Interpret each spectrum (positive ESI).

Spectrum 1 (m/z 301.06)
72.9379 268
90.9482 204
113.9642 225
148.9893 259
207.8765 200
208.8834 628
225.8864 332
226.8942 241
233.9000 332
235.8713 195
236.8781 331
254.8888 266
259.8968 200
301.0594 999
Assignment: Reads as inorganic or metal-containing ion. Confidence 0.80. RT 0.2 min.

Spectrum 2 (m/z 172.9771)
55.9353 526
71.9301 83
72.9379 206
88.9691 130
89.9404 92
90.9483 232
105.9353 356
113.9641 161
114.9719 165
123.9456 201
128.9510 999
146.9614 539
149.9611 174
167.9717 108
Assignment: Reads as inorganic or metal-containing ion. Confidence 0.80. RT 0.2 min.

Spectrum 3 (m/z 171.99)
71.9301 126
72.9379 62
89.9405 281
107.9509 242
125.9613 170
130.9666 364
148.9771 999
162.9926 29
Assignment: Reads as inorganic or metal-containing ion. Confidence 0.80. RT 0.2 min.

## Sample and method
Organism: Cladosporium
Mass spectrometer: Q Exactive Plus
Preparation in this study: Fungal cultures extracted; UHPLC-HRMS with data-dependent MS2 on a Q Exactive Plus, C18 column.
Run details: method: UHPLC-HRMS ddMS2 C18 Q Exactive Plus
Project: environmental fungi dataset 01
